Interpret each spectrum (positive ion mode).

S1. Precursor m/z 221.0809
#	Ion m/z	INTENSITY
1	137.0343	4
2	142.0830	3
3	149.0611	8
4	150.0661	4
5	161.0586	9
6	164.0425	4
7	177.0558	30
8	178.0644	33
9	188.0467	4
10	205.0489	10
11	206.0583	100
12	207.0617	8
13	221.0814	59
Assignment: Likely formula C12H12O4 ([M+H]+, ion C12H13O4+). A better scan would help confirm this. It comes off at 1.7 min.
Peak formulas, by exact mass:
161.0586 = C10H9O2+ (C2H4O2 lost)
205.0489 = C11H9O4+ (CH4 lost)
206.0583 = C11H10O4+•
221.0814 = C12H13O4+ precursor
Structure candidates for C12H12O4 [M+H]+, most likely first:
Eugenitin, COc1cc2oc(C)cc(=O)c2c(O)c1C, p=0.28
7-hydroxy-5-methoxy-2,3-dimethylchromone, COc1cc(O)cc2oc(C)c(C)c(=O)c12, p=0.05
Isoeugenitin, COc1cc(O)c2c(=O)cc(C)oc2c1C, p=0.04
COc1cc(OC)c2c(=O)cc(C)oc2c1, p=0.03
none of these, p=0.60

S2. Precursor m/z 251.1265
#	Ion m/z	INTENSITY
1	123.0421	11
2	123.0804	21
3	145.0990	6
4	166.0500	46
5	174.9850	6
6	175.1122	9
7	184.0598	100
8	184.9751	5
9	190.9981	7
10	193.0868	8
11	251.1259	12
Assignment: Ion formula probably C14H19O4+. This spectrum alone may not be enough to confirm it. Some main peaks are unassigned, so the spectrum may be mixed. It comes off at 2.8 min.

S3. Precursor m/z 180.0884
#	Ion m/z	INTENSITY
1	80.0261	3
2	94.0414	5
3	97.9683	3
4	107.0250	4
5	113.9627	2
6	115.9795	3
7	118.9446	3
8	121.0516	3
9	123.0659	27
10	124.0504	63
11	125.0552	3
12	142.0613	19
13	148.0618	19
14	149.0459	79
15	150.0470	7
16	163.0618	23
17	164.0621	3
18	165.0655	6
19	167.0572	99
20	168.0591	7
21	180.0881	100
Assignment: Likely formula C7H9N5O ([M+H]+, ion C7H10N5O+). It comes off at 0.4 min.
Peak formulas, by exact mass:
124.0504 = C5H6N3O+ (C2H4N2 lost)
148.0618 = C6H6N5+ (CH4O lost)
149.0459 = C6H5N4O+ (CH5N lost)
163.0618 = C7H7N4O+ (NH3 lost)
180.0881 = C7H10N5O+ precursor
Structure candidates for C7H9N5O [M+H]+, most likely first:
2-imino-1,3-dimethyl-7H-purin-6-one, Cn1c(=O)c2[nH]cnc2n(C)c1=N, p=0.10
1-methyl-2-(methylamino)-7H-purin-6-one, CNc1nc2nc[nH]c2c(=O)n1C, p=0.03
none of these, p=0.87

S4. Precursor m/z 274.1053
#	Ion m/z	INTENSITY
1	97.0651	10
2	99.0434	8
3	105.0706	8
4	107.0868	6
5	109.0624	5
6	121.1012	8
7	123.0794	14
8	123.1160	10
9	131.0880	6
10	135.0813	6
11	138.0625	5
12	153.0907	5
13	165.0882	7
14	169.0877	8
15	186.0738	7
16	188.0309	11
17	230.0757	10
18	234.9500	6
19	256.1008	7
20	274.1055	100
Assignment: Likely formula C13H17NO4 ([M+Na]+, ion C13H17NNaO4+). It comes off at 2.8 min.
Peak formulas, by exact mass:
97.0651 = C6H9O+
99.0434 = C5H7O2+
105.0706 = C8H9+
109.0624 = C5H10NaO+
121.1012 = C9H13+
123.1160 = C9H15+
135.0813 = C9H11O+
153.0907 = C9H13O2+
165.0882 = C8H14NaO2+
169.0877 = C12H11N+•
186.0738 = C6H13NNaO4+ (C7H4 lost)
188.0309 = C8H7NNaO3+ (C5H10O lost)
274.1055 = C13H17NNaO4+ precursor
Structure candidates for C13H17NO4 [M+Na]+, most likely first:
methyl (2S)-2-acetamido-3-(4-methoxyphenyl)propanoate, COC(=O)C(Cc1ccc(OC)cc1)NC(C)=O, p=0.24
methyl 4-(4-ethoxyanilino)-4-oxobutanoate, CCOc1ccc(NC(=O)CCC(=O)OC)cc1, p=0.10
4-oxo-4-(4-propan-2-yloxyanilino)butanoic acid, CC(C)Oc1ccc(NC(=O)CCC(=O)O)cc1, p=0.08
none of these, p=0.58

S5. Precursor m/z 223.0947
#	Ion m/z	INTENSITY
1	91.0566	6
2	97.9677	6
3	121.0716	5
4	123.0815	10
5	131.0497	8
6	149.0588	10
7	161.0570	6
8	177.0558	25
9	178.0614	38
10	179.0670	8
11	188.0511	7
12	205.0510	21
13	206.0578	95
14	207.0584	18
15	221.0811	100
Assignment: Ion formula probably C12H15O4+. This spectrum alone may not be enough to confirm it. It comes off at 0.7 min.

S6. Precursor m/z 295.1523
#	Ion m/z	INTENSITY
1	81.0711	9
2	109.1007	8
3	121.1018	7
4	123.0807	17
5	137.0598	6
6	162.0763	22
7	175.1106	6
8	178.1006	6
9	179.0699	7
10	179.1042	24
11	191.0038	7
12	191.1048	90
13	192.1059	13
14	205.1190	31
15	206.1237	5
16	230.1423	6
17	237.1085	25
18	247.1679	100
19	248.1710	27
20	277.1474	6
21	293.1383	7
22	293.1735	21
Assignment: Fragments with one fitting formula: 121.1018 C9H13+, 109.1007 C8H13+. It comes off at 3.0 min.

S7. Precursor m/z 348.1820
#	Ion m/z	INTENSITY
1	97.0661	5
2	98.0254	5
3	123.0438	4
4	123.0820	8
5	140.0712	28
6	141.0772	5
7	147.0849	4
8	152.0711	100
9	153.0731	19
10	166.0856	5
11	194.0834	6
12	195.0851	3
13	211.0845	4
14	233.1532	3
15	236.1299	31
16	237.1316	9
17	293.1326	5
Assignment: Fragments with one fitting formula: 152.0711 C8H10NO2+, 140.0712 C7H10NO2+. It comes off at 3.2 min.

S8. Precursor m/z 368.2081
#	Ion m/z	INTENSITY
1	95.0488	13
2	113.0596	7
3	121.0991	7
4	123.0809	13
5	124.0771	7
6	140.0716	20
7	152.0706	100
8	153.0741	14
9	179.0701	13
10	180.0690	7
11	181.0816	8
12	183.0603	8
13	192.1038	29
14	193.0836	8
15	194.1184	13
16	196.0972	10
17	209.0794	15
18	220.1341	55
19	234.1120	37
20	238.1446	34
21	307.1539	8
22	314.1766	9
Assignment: Ion formula probably C19H30NO6+. It comes off at 3.1 min.
Peak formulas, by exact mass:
95.0488 = C6H7O+
113.0596 = C6H9O2+
152.0706 = C8H10NO2+
179.0701 = C10H11O3+
194.1184 = C11H16NO2+
196.0972 = C10H14NO3+
220.1341 = C13H18NO2+
234.1120 = C13H16NO3+
238.1446 = C13H20NO3+
307.1539 = C17H23O5+ (C2H7NO lost)
314.1766 = C19H24NO3+ (3 H2O lost)

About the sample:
MS platform: impact HD
Run details: run type: blank
Study: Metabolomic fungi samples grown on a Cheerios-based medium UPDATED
